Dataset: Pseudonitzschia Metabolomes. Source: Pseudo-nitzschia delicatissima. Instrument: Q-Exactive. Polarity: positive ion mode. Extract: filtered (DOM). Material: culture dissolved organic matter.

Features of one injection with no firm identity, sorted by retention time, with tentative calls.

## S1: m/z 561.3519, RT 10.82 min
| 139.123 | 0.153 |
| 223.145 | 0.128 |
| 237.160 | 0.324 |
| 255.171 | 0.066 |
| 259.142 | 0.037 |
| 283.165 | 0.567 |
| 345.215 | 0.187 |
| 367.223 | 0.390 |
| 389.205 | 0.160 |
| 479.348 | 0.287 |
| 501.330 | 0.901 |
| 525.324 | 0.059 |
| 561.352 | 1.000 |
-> Tentative composition C29H50N2NaO7+. This ion alone may not settle the call.
Peaks:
- 139.123 = C8H15N2+
- 223.145 = C12H19N2O2+
- 237.160 = C13H21N2O2+
- 255.171 = C13H23N2O3+
- 259.142 = C13H20N2NaO2+
- 283.165 = C14H23N2O4+
- 345.215 = C18H30N2NaO3+
- 389.205 = C19H30N2NaO5+
- 501.330 = C27H46N2NaO5+
- 561.352 = C29H50N2NaO7+ (precursor)

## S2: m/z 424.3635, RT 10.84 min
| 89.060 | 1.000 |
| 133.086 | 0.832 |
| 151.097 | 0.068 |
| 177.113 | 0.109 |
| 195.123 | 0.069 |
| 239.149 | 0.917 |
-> Likely Laureth-5, CCCCCCCCCCCCOCCOCCOCCOCCOCCO or a close isomer (C22H46O6, [M+NH4]+). Likely class: Organooxygen compounds.
Chance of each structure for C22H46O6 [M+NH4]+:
- Laureth-5, CCCCCCCCCCCCOCCOCCOCCOCCOCCO: 79%
- something else: 21%
Peaks:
- 151.097 = C6H15O4+
- 195.123 = C8H19O5+
- 239.149 = C10H23O6+

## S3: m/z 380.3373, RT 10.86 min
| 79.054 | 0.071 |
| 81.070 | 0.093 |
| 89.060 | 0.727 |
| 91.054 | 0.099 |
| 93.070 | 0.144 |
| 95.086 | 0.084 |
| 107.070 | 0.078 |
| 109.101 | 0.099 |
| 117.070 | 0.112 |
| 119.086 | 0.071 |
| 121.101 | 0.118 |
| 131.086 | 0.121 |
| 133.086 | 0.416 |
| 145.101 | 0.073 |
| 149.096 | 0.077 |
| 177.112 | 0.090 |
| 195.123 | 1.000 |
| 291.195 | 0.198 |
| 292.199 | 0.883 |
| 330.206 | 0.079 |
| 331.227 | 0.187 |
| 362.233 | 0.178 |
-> Likely 3,6,9,12-Tetraoxatetracosan-1-ol, CCCCCCCCCCCCOCCOCCOCCOCCO or a close isomer (C20H42O5, [M+NH4]+). Likely class: Organooxygen compounds.
Chance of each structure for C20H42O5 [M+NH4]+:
- 3,6,9,12-Tetraoxatetracosan-1-ol, CCCCCCCCCCCCOCCOCCOCCOCCO: 75%
- something else: 25%
Peaks:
- 79.054 = C6H7+
- 81.070 = C6H9+
- 91.054 = C7H7+
- 93.070 = C7H9+
- 95.086 = C7H11+
- 107.070 = C4H11O3+
- 109.101 = C8H13+
- 117.070 = C9H9+
- 119.086 = C9H11+
- 121.101 = C9H13+
- 131.086 = C10H11+
- 145.101 = C11H13+
- 149.096 = C10H13O+
- 195.123 = C8H19O5+

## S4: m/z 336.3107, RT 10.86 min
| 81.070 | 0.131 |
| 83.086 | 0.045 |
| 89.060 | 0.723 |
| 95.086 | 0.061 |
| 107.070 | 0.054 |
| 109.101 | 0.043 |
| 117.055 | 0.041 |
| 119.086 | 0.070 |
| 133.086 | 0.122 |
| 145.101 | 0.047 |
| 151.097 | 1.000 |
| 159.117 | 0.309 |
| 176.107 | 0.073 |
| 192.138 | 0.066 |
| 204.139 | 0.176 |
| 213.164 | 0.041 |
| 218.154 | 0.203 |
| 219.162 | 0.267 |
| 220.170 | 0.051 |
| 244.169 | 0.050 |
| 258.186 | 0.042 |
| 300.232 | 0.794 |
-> Likely Triethylene Glycol Monododecyl Ether, CCCCCCCCCCCCOCCOCCOCCO or a close isomer (C18H38O4, [M+NH4]+). Likely class: Organooxygen compounds.
Chance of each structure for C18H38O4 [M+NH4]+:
- Triethylene Glycol Monododecyl Ether, CCCCCCCCCCCCOCCOCCOCCO: 43%
- something else: 57%
Peaks:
- 81.070 = C6H9+
- 83.086 = C6H11+
- 95.086 = C7H11+
- 107.070 = C4H11O3+
- 109.101 = C8H13+
- 117.055 = C5H9O3+
- 119.086 = C9H11+
- 151.097 = C6H15O4+

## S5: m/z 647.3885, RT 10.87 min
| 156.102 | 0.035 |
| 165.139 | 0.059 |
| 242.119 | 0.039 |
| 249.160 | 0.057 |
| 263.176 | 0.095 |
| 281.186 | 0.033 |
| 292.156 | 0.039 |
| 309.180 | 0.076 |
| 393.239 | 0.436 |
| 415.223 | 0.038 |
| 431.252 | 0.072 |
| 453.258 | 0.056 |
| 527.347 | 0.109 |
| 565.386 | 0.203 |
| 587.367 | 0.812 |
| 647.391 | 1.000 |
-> Losses from the precursor: C2H4O2 to 587.367. By mass alone: 165.139 C10H17N2+.

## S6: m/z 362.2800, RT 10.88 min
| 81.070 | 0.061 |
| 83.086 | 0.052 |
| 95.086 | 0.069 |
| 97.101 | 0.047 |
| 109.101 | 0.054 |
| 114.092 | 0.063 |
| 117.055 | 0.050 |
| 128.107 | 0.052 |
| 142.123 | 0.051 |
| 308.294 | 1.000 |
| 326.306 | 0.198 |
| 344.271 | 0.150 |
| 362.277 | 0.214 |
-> By mass alone: 142.123 C8H16NO+, 128.107 C7H14NO+, 117.055 C5H9O3+, 114.092 C6H12NO+, 109.101 C8H13+, 95.086 C7H11+, 83.086 C6H11+, 81.070 C6H9+.

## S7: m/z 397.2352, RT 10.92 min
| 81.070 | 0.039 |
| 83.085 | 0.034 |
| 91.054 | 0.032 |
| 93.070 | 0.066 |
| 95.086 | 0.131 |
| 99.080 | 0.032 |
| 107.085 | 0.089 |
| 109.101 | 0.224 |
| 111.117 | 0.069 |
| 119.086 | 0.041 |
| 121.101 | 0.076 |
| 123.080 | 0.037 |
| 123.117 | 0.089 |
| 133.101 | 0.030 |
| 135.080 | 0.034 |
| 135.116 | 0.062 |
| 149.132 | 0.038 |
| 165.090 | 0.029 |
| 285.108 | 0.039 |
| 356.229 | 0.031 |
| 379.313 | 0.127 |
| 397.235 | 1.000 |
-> Tentative composition C23H34NaO4+.
Peaks:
- 81.070 = C6H9+
- 83.085 = C6H11+
- 91.054 = C7H7+
- 93.070 = C7H9+
- 95.086 = C7H11+
- 99.080 = C6H11O+
- 107.085 = C8H11+
- 109.101 = C8H13+
- 111.117 = C8H15+
- 119.086 = C9H11+
- 121.101 = C9H13+
- 123.080 = C8H11O+
- 123.117 = C9H15+
- 133.101 = C10H13+
- 135.080 = C9H11O+
- 135.116 = C10H15+
- 149.132 = C11H17+
- 397.235 = C23H34NaO4+ (precursor)

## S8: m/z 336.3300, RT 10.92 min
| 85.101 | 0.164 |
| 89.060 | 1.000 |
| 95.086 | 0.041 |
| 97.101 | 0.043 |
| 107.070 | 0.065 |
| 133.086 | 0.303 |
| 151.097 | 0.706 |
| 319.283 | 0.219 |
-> By mass alone: 133.086 C6H13O3+, 107.070 C4H11O3+, 89.060 C4H9O2+, 85.101 C6H13+. Possible markers: 133.086 (polyethylene glycol unit), 89.060 (polyethylene glycol unit).

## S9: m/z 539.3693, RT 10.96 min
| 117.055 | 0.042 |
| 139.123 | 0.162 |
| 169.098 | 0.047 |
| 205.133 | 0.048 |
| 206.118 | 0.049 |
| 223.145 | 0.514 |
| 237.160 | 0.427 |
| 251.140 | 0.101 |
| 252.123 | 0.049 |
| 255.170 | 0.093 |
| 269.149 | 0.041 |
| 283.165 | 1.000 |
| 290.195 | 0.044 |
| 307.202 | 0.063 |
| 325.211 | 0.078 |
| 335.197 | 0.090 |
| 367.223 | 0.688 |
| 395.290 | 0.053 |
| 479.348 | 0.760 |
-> Likely formula C29H50N2O7 ([M+H]+, ion C29H51N2O7+).
Peaks:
- 117.055 = C5H9O3+
- 139.123 = C8H15N2+
- 169.098 = C8H13N2O2+
- 205.133 = C12H17N2O+
- 206.118 = C12H16NO2+
- 223.145 = C12H19N2O2+
- 237.160 = C13H21N2O2+
- 251.140 = C13H19N2O3+
- 252.123 = C13H18NO4+
- 255.170 = C13H23N2O3+
- 269.149 = C13H21N2O4+
- 283.165 = C14H23N2O4+
- 307.202 = C17H27N2O3+
- 325.211 = C17H29N2O4+
- 335.197 = C18H27N2O4+
- 367.223 = C19H31N2O5+
- 395.290 = C22H39N2O4+
- 479.348 = C27H47N2O5+

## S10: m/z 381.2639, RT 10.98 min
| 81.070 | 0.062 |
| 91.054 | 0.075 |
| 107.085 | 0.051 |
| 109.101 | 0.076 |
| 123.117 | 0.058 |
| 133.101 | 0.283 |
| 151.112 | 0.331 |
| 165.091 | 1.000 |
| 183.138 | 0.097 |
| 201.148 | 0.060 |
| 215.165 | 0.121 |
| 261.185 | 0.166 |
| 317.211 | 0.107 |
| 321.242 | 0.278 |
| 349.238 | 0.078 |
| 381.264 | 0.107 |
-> Tentative composition C22H37O5+.
Peaks:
- 81.070 = C6H9+
- 91.054 = C7H7+
- 107.085 = C8H11+
- 109.101 = C8H13+
- 123.117 = C9H15+
- 133.101 = C10H13+
- 151.112 = C10H15O+
- 165.091 = C10H13O2+
- 183.138 = C11H19O2+
- 201.148 = C11H21O3+
- 215.165 = C12H23O3+
- 261.185 = C17H25O2+
- 317.211 = C20H29O3+
- 321.242 = C20H33O3+
- 349.238 = C21H33O4+
- 381.264 = C22H37O5+ (precursor)

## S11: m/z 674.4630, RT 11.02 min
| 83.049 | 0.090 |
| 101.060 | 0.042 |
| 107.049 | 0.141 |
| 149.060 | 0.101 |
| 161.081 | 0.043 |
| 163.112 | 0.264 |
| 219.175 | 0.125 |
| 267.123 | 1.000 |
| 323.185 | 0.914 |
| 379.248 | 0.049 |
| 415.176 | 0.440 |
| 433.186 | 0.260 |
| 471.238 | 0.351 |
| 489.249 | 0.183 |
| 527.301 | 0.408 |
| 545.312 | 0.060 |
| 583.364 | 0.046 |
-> Likely CC(C)(C)c1cc(CCC(=O)OCC(CO)(CO)COC(=O)CCc2cc(C(C)(C)C)c(O)c(C(C)(C)C)c2)cc(C(C)(C)C)c1O (C39H60O8, [M+NH4]+). Likely class: Benzene and substituted derivatives.
Chance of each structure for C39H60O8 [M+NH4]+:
- CC(C)(C)c1cc(CCC(=O)OCC(CO)(CO)COC(=O)CCc2cc(C(C)(C)C)c(O)c(C(C)(C)C)c2)cc(C(C)(C)C)c1O: 77%
- something else: 23%
Peaks:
- 83.049 = C5H7O+
- 101.060 = C5H9O2+
- 107.049 = C7H7O+ hydroxybenzyl
- 149.060 = C9H9O2+
- 161.081 = C7H13O4+
- 163.112 = C11H15O+
- 219.175 = C15H23O+
- 267.123 = C14H19O5+
- 323.185 = C18H27O5+
- 379.248 = C22H35O5+
- 433.186 = C23H29O8+
- 489.249 = C27H37O8+
- 545.312 = C31H45O8+

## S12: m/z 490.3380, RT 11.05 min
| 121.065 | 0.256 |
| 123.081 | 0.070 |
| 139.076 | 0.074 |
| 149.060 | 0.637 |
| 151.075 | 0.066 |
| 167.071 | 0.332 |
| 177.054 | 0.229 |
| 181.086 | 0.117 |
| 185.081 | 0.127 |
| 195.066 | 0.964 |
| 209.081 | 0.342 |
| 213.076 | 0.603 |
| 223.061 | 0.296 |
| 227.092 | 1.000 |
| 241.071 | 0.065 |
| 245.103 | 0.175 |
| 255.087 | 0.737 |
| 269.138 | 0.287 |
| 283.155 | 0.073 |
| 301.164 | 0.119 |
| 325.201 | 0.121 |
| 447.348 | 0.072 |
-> Tentative composition C25H48NO8+. A better scan would help confirm this.
Peaks:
- 121.065 = C8H9O+
- 123.081 = C8H11O+
- 139.076 = C8H11O2+
- 149.060 = C9H9O2+
- 151.075 = C9H11O2+
- 167.071 = C9H11O3+
- 177.054 = C10H9O3+
- 181.086 = C10H13O3+
- 185.081 = C9H13O4+
- 195.066 = C10H11O4+
- 209.081 = C11H13O4+
- 213.076 = C10H13O5+
- 223.061 = C11H11O5+
- 227.092 = C11H15O5+
- 241.071 = C11H13O6+
- 245.103 = C11H17O6+
- 255.087 = C12H15O6+
- 269.138 = C14H21O5+
- 301.164 = C15H25O6+

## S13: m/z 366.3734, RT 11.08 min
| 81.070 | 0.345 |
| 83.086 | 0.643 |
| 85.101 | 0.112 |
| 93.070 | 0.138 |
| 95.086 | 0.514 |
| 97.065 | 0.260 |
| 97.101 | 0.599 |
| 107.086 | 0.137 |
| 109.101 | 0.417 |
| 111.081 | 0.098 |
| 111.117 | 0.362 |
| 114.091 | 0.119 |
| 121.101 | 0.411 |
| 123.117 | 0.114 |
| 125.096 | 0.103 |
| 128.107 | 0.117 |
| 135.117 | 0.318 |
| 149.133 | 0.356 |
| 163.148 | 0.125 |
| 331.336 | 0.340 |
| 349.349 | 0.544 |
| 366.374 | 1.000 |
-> Likely formula C24H47NO ([M+H]+, ion C24H48NO+). Likely class: Fatty Acyls.
Peaks:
- 81.070 = C6H9+
- 83.086 = C6H11+
- 85.101 = C6H13+
- 93.070 = C7H9+
- 95.086 = C7H11+
- 97.065 = C6H9O+
- 97.101 = C7H13+
- 107.086 = C8H11+
- 109.101 = C8H13+
- 111.081 = C7H11O+
- 111.117 = C8H15+
- 114.091 = C6H12NO+
- 121.101 = C9H13+
- 123.117 = C9H15+
- 125.096 = C8H13O+
- 128.107 = C7H14NO+
- 135.117 = C10H15+
- 149.133 = C11H17+
- 163.148 = C12H19+
- 331.336 = C24H43+
- 366.374 = C24H48NO+ (precursor)

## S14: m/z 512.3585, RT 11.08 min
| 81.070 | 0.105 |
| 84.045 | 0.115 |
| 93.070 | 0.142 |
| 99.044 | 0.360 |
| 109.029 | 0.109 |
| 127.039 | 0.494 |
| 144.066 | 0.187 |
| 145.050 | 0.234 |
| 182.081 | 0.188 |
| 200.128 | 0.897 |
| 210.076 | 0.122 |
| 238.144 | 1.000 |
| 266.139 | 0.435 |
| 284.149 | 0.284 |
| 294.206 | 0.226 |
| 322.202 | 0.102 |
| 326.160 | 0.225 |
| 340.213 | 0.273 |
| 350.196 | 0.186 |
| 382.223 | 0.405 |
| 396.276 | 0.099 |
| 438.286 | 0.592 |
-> Tentative composition C28H50NO7+.
Peaks:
- 81.070 = C6H9+
- 84.045 = C4H6NO+
- 93.070 = C7H9+
- 99.044 = C5H7O2+
- 109.029 = C6H5O2+
- 127.039 = C6H7O3+
- 144.066 = C6H10NO3+
- 145.050 = C6H9O4+
- 182.081 = C9H12NO3+
- 200.128 = C10H18NO3+
- 210.076 = C10H12NO4+
- 238.144 = C13H20NO3+
- 266.139 = C14H20NO4+
- 284.149 = C14H22NO5+
- 294.206 = C17H28NO3+
- 322.202 = C18H28NO4+
- 326.160 = C16H24NO6+
- 340.213 = C18H30NO5+
- 382.223 = C20H32NO6+
- 396.276 = C22H38NO5+
- 438.286 = C24H40NO6+

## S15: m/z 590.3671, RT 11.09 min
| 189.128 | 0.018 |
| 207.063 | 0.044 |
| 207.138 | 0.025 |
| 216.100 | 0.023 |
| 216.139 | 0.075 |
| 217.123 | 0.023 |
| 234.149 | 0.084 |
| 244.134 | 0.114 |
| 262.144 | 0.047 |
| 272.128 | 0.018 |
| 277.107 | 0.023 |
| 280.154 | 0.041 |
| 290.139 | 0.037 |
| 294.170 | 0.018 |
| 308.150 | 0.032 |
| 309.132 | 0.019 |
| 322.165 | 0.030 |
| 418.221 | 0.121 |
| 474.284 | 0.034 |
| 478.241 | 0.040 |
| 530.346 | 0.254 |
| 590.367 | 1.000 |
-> Losses from the precursor: C2H4O2 to 530.346. Tentative formulas, best first: C26H57NO11P+ 0.55; C31H53NNaO8+ 0.28. If right, neutral C26H56NO11P, [M+H]+. Assuming C26H57NO11P+: main product ions: 530.346 C24H53NO9P+, 478.241 C18H41NO11P+, 474.284 C20H45NO9P+, 418.221 C16H37NO9P+, 322.165 C17H24NO5+, 309.132 C16H21O6+, 308.150 C16H22NO5+, 294.170 C16H24NO4+, 290.139 C16H20NO4+, 280.154 C15H22NO4+, 277.107 C15H17O5+, 272.128 C16H18NO3+, 262.144 C15H20NO3+, 244.134 C15H18NO2+, 234.149 C14H20NO2+, 217.123 C14H17O2+, 216.139 C14H18NO+, 216.100 C6H19NO5P+, 207.138 C13H19O2+, 189.128 C13H17O+.

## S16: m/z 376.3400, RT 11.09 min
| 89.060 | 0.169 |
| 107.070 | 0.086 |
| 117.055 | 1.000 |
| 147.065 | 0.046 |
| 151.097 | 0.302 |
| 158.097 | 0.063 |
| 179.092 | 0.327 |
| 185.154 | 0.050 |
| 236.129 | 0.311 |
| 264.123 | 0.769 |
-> By mass alone: 158.097 C11H12N+, 117.055 C5H9O3+, 107.070 C4H11O3+, 89.060 C4H9O2+. Possible markers: 89.060 (polyethylene glycol unit).

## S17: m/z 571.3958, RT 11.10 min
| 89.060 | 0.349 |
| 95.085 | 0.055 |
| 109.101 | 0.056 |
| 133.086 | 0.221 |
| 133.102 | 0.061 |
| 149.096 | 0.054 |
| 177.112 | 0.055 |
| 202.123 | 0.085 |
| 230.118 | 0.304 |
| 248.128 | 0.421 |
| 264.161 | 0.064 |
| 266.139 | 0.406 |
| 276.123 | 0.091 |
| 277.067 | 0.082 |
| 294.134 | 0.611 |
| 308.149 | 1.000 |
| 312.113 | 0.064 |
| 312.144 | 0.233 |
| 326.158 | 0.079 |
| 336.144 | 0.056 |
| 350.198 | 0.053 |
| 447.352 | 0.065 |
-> Tentative composition C30H55N2O8+.
Peaks:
- 95.085 = C7H11+
- 109.101 = C8H13+
- 133.102 = C10H13+
- 149.096 = C10H13O+
- 202.123 = C13H16NO+
- 230.118 = C14H16NO2+
- 248.128 = C14H18NO3+
- 264.161 = C15H22NO3+
- 266.139 = C14H20NO4+
- 276.123 = C15H18NO4+
- 277.067 = C9H13N2O8+
- 294.134 = C15H20NO5+
- 308.149 = C16H22NO5+
- 312.144 = C15H22NO6+

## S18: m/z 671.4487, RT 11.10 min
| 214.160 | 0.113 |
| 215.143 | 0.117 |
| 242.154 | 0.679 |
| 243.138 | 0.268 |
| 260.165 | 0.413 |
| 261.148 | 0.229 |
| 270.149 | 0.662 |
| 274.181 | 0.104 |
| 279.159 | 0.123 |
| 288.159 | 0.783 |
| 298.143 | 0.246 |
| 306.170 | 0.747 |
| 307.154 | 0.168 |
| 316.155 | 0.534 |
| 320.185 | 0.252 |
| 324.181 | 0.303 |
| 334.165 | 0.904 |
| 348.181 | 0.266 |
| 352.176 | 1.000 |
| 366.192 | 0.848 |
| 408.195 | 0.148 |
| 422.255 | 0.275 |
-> Tentative formulas, best first: C35H63N2O10+ 0.49.

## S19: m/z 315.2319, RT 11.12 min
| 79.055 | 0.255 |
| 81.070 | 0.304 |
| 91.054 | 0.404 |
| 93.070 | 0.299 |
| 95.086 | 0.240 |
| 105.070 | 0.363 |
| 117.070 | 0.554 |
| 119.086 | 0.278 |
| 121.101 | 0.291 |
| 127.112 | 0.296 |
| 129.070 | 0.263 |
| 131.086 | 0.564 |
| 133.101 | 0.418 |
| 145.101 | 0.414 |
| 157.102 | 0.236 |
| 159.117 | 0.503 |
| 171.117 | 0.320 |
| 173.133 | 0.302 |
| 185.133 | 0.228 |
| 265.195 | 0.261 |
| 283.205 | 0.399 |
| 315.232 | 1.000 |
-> Tentatively the lipid FA 20:5;O methyl ester (C21H32O3, [M+H-H2O]+).
Peaks:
- 79.055 = C6H7+
- 81.070 = C6H9+
- 91.054 = C7H7+
- 93.070 = C7H9+
- 95.086 = C7H11+
- 105.070 = C8H9+
- 117.070 = C9H9+
- 119.086 = C9H11+
- 121.101 = C9H13+
- 127.112 = C8H15O+
- 129.070 = C10H9+
- 131.086 = C10H11+
- 133.101 = C10H13+
- 145.101 = C11H13+
- 157.102 = C12H13+
- 159.117 = C12H15+
- 171.117 = C13H15+
- 173.133 = C13H17+
- 185.133 = C14H17+
- 265.195 = C20H25+
- 283.205 = C20H27O+
- 315.232 = C21H31O2+ (precursor)

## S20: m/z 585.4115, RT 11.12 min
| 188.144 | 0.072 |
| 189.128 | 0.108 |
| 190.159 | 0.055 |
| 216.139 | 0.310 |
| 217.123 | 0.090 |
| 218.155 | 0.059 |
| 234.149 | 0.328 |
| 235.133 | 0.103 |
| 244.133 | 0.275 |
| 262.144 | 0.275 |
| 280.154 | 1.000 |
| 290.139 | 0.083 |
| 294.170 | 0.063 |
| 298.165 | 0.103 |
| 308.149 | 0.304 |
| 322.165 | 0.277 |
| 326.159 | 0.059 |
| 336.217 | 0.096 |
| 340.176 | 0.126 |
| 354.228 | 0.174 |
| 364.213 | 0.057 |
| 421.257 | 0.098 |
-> Tentative formulas, best first: C31H57N2O8+ 0.47.

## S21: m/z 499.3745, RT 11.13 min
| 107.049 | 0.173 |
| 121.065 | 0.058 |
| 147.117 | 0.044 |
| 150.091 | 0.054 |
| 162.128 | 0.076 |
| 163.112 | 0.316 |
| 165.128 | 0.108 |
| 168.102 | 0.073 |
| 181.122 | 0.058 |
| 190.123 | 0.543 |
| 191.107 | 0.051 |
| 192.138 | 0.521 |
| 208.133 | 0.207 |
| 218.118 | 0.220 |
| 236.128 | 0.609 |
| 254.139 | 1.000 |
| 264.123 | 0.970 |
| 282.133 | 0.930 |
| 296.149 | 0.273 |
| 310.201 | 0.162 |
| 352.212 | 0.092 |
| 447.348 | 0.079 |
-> By mass alone: 165.128 C11H17O+, 163.112 C11H15O+, 162.128 C11H16N+, 150.091 C9H12NO+, 121.065 C8H9O+, 107.049 C7H7O+. Tentative formulas, best first: C27H51N2O6+ 0.31.

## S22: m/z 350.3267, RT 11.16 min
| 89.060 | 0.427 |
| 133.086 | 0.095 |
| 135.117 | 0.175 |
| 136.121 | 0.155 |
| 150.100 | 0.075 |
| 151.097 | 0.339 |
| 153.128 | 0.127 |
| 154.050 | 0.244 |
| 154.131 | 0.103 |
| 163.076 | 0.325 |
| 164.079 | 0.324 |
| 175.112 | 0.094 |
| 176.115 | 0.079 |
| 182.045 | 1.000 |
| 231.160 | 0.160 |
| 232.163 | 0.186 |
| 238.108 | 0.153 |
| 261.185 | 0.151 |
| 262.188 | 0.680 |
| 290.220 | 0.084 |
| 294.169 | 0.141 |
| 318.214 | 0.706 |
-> Likely formula C19H40O4 ([M+NH4]+, ion C19H44NO4+).
